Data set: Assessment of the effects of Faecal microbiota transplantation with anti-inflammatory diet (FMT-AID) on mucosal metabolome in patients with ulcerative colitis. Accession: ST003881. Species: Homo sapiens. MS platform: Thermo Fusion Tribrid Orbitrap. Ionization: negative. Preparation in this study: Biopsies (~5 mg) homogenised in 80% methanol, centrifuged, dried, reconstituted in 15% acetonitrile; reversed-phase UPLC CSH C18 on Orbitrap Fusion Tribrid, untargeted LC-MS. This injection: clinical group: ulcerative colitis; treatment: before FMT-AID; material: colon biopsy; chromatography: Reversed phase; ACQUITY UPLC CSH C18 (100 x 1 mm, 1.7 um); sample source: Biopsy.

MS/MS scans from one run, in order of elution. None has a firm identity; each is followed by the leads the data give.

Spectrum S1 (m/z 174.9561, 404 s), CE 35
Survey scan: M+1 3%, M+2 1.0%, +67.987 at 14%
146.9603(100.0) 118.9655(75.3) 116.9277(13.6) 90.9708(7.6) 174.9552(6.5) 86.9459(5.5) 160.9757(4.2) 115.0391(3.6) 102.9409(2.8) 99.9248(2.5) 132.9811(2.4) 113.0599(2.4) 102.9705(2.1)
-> Probably not a sample metabolite as such: calcium adduct ion, CaC3H3O6-. Confidence 0.89.

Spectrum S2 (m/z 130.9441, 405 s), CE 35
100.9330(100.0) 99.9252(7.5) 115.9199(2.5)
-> Reads as inorganic or metal-containing ion. Confidence 0.80.

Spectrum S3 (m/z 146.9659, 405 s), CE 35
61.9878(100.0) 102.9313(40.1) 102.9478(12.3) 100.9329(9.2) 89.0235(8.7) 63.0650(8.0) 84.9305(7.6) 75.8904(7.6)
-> Reads as inorganic or metal-containing ion. A better scan would help confirm this. Confidence 0.78. The spectrum may be mixed.

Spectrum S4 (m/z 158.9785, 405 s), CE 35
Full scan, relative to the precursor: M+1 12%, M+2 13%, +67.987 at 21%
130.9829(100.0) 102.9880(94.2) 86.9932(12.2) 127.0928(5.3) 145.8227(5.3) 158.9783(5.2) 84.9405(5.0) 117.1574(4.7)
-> Probably not a sample metabolite as such: magnesium adduct ion, MgC3H3O6-. Confidence 0.86.

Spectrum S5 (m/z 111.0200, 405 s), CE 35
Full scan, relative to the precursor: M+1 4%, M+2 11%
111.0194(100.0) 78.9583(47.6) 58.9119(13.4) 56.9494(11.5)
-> Tentative composition C4H3N2O2-.

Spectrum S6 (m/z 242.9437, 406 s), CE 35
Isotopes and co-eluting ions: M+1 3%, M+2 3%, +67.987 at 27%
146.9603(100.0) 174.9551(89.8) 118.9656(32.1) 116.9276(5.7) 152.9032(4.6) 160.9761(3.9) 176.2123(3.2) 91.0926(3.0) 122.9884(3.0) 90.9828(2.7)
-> Reads as inorganic or metal-containing ion. A better scan would help confirm this. Confidence 0.78.

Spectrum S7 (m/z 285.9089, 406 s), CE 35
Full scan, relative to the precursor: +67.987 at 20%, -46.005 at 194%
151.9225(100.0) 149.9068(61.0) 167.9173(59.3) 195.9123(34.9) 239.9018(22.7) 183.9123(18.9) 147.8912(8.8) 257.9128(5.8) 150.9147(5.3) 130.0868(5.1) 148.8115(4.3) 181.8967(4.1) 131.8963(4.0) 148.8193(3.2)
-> Reads as inorganic or metal-containing ion. Confidence 0.80.

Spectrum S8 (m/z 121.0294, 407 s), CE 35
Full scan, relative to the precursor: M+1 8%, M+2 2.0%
121.0287(100.0)[C7H5O2- (precursor)] 92.0262(23.8)[C6H4O-•] 93.0338(4.9)[C6H5O-] 61.9136(2.4) 114.9645(2.1)
-> Tentatively 4-hydroxybenzaldehyde, O=Cc1ccc(O)cc1 or a related isomer (C7H6O2, [M-H]-). Likely class: Organooxygen compounds. Confidence 0.52.
Ranked candidates for C7H6O2 [M-H]-: 4-hydroxybenzaldehyde, O=Cc1ccc(O)cc1: 0.41 | 3-Hydroxybenzaldehyde, O=Cc1cccc(O)c1: 0.16 | 2-Hydroxybenzaldehyde, O=Cc1ccccc1O: 0.14 | other: 0.29

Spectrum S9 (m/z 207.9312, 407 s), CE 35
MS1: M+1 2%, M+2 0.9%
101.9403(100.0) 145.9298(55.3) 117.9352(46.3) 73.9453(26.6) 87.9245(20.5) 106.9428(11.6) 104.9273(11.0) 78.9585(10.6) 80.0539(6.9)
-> Reads as inorganic or metal-containing ion. Confidence 0.80.

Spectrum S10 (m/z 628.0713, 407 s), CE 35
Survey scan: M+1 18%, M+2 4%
628.0658(100.0)[C18H24N5O16P2- (precursor)] 111.0193(69.2)[C4H3N2O2-] 78.9585(57.0)[O3P-] 211.0002(55.0)[C5H8O7P-] 96.9690(47.2)[H2O4P-] 530.0903(21.8)[C18H21N5O12P-] 322.0432(18.2) 158.9243(10.4) 192.9901(9.8) 174.9789(8.6)[C5H4O5P-] 517.0215(7.9) 272.9557(7.9) 323.0274(6.3) 516.0406(6.1)[C14H20N3O14P2-]
-> Ion C18H24N5O16P2-, likely [M-H]- of C18H25N5O16P2; structure open. Likely class: Pyrimidine nucleotides. Confidence 0.98.
Ranked candidates for C18H25N5O16P2 [M-H]-: Nc1ccn(C2OC(COP(=O)(O)O)C(OP(=O)(O)OCC3OC(n4ccc(=O)[nH]c4=O)C(O)C3O)C2O)c(=O)n1: 0.27 | Nc1ccn(C2OC(COP(=O)(O)OC3C(COP(=O)(O)O)OC(n4ccc(=O)[nH]c4=O)C3O)C(O)C2O)c(=O)n1: 0.19 | other: 0.54

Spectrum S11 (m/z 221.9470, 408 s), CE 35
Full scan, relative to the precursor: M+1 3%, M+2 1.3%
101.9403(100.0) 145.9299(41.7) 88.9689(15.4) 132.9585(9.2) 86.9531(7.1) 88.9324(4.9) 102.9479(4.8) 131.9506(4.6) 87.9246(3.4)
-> Reads as inorganic or metal-containing ion. Confidence 0.80.

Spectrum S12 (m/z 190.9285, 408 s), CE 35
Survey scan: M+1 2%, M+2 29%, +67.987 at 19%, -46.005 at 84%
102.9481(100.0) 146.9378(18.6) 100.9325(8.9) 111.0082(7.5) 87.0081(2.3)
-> Reads as inorganic or metal-containing ion. Confidence 0.80.

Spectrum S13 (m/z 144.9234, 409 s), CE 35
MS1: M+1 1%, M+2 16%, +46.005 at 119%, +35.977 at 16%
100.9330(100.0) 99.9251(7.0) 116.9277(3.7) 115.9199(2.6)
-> Reads as inorganic or metal-containing ion. Confidence 0.80.

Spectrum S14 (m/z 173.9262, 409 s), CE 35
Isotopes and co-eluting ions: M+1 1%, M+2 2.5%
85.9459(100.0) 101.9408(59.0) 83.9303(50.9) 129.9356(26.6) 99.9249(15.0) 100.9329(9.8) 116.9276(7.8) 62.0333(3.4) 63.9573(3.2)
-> Reads as inorganic or metal-containing ion. Confidence 0.80.

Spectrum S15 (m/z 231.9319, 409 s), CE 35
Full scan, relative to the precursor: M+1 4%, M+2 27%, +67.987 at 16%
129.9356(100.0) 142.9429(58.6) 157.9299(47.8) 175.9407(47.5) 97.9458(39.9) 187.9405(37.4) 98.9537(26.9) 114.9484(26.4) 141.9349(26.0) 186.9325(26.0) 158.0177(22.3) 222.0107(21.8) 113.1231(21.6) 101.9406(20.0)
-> Reads as inorganic or metal-containing ion. Confidence 0.80.

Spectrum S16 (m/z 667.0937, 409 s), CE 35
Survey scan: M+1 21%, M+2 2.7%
667.0891(100.0)[C19H25N8O15P2- (precursor)] 150.0412(99.6)[C5H4N5O-] 78.9584(81.2)[O3P-] 211.0002(62.0)[C5H8O7P-] 96.9690(43.8)[H2O4P-] 569.1124(36.2)[C19H22N8O11P-] 322.0434(30.0) 344.0392(18.7) 362.0500(14.1) 272.9560(12.3) 174.9791(11.0)[C5H4O5P-] 158.9247(10.9) 133.0148(9.7) 556.0470(9.5)
-> Tentatively Nc1ccn(C2OC(COP(=O)(O)O)C(OP(=O)(O)OCC3OC(n4cnc5c(=O)[nH]c(N)nc54)C(O)C3O)C2O)c(=O)n1 or a related isomer (C19H26N8O15P2, [M-H]-). Likely class: Pyrimidine nucleotides. Confidence 0.53.
Ranked candidates for C19H26N8O15P2 [M-H]-: Nc1ccn(C2OC(COP(=O)(O)O)C(OP(=O)(O)OCC3OC(n4cnc5c(=O)[nH]c(N)nc54)C(O)C3O)C2O)c(=O)n1: 0.22 | Nc1ccn(C2OC(COP(=O)(O)OC3C(COP(=O)(O)O)OC(n4cnc5c(O)nc(N)nc54)C3O)C(O)C2O)c(=O)n1: 0.09 | Nc1ccn(C2OC(CO)C(OP(=O)(O)OCC3OC(n4cnc5c(=O)[nH]c(N)nc54)C(O)C3OP(=O)(O)O)C2O)c(=O)n1: 0.07 | Nc1ccn(C2OC(COP(=O)(O)OC3C(CO)OC(n4cnc5c(=O)[nH]c(N)nc54)C3O)C(OP(=O)(O)O)C2O)c(=O)n1 (in silico): 0.03 | other: 0.59

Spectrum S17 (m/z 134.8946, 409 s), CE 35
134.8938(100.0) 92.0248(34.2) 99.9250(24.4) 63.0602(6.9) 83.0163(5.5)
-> Reads as inorganic or metal-containing ion. A better scan would help confirm this. Confidence 0.78. The spectrum may be mixed.

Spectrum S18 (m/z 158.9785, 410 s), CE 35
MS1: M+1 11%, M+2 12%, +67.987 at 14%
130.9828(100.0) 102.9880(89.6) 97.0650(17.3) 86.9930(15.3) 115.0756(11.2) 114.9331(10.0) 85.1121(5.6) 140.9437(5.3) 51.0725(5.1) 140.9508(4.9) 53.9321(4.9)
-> Probably not a sample metabolite as such: magnesium adduct ion, MgC3H3O6-. Confidence 0.86.

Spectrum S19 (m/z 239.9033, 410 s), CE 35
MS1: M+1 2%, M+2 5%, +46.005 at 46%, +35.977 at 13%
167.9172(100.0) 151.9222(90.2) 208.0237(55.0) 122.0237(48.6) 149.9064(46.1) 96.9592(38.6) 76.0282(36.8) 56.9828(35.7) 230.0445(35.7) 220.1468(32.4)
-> Reads as inorganic or metal-containing ion. A better scan would help confirm this. Confidence 0.78.

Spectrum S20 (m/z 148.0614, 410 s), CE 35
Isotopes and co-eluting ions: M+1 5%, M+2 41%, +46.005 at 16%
120.0657(100.0)[C4H10NO3-] 70.0291(94.5)[C3H4NO-] 97.9863(25.2) 123.1623(20.4)
-> Tentative composition C5H10NO4-. Confidence 0.76.

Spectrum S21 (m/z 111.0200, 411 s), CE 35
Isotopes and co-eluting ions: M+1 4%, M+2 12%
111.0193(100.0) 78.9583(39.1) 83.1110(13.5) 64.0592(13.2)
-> Tentative composition C4H3N2O2-.

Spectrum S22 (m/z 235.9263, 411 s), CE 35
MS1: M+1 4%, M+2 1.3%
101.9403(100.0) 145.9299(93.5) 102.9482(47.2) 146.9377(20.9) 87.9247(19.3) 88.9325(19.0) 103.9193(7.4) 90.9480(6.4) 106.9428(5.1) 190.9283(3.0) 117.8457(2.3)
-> Reads as inorganic or metal-containing ion. Confidence 0.80.

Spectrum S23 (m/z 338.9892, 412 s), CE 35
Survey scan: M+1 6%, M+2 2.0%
96.9690(100.0)[H2O4P-] 78.9585(50.3)[O3P-] 249.9797(22.4) 241.0108(19.1)[C6H10O8P-] 338.9866(13.3)[C6H13O12P2- (precursor)] 293.9698(13.1) 158.9244(6.8) 205.9896(5.3) 176.9348(4.9) 138.9790(3.8) 150.9788(3.5) 265.9742(2.7) 248.9707(2.6) 150.0552(2.6)
-> Tentatively Fosfructose, O=P(O)(O)OCC1OC(O)(COP(=O)(O)O)C(O)C1O or a related isomer (C6H14O12P2, [M-H]-). A better scan would help confirm this. Confidence 0.65.
Ranked candidates for C6H14O12P2 [M-H]-: Fructose 2,6-bisphosphate, O=P(O)(O)OCC1OC(CO)(OP(=O)(O)O)C(O)C1O: 0.30 | Fosfructose, O=P(O)(O)OCC1OC(O)(COP(=O)(O)O)C(O)C1O: 0.12 | Glucose-1,6-diphosphate, O=P(O)(O)OCC1OC(OP(=O)(O)O)C(O)C(O)C1O: 0.09 | 1,6-di-O-phosphono-fructose, O=C(COP(=O)(O)O)C(O)C(O)C(O)COP(=O)(O)O: 0.07 | other: 0.42

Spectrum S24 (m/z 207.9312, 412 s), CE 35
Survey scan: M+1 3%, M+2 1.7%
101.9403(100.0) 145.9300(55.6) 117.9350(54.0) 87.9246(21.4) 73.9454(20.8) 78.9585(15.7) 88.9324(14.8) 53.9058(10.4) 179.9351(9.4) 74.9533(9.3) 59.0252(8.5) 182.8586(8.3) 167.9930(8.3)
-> Reads as inorganic or metal-containing ion. Confidence 0.80.

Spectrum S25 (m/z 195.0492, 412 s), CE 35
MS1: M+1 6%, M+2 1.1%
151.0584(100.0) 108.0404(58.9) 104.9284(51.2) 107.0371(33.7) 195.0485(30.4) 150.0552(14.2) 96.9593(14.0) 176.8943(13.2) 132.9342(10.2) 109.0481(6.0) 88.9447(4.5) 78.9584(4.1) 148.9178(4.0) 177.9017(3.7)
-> Tentative composition C9H8NO4-. The selected precursor is its M+1 isotope peak.

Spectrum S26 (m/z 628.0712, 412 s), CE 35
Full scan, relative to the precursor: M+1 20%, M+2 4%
628.0659(100.0)[C18H24N5O16P2- (precursor)] 78.9585(65.5)[O3P-] 111.0193(59.2)[C4H3N2O2-] 211.0003(50.9)[C5H8O7P-] 96.9690(46.1)[H2O4P-] 322.0432(22.0) 530.0905(19.6)[C18H21N5O12P-] 192.9899(9.6)[C5H6O6P-] 517.0254(9.3)[C14H19N2O15P2-] 174.9789(9.0)[C5H4O5P-] 158.9245(8.2) 323.0267(8.1)[C9H12N2O9P-] 272.9553(7.0)[C5H7O9P2-] 516.0405(6.6)[C14H20N3O14P2-]
-> Ion C18H24N5O16P2-, likely [M-H]- of C18H25N5O16P2; structure open. Likely class: Pyrimidine nucleotides. Confidence 0.98.
Ranked candidates for C18H25N5O16P2 [M-H]-: Nc1ccn(C2OC(COP(=O)(O)O)C(OP(=O)(O)OCC3OC(n4ccc(=O)[nH]c4=O)C(O)C3O)C2O)c(=O)n1: 0.27 | Nc1ccn(C2OC(COP(=O)(O)OC3C(COP(=O)(O)O)OC(n4ccc(=O)[nH]c4=O)C3O)C(O)C2O)c(=O)n1: 0.19 | other: 0.54

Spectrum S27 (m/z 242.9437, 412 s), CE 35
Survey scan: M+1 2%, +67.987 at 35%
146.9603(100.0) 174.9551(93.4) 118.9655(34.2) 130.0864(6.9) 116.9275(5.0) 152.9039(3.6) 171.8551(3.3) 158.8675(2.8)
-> Reads as inorganic or metal-containing ion. A better scan would help confirm this. Confidence 0.78.

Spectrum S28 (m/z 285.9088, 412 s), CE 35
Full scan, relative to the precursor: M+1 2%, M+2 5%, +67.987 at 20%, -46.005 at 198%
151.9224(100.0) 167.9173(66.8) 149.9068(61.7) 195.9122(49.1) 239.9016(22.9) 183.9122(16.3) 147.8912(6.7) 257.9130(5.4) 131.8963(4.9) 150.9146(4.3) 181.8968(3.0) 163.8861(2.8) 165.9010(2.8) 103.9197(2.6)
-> Reads as inorganic or metal-containing ion. Confidence 0.80.

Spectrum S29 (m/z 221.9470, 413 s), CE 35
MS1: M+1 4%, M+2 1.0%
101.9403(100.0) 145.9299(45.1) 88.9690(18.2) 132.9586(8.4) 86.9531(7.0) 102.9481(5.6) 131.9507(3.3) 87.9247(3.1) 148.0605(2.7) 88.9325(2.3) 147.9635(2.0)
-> Reads as inorganic or metal-containing ion. Confidence 0.80.
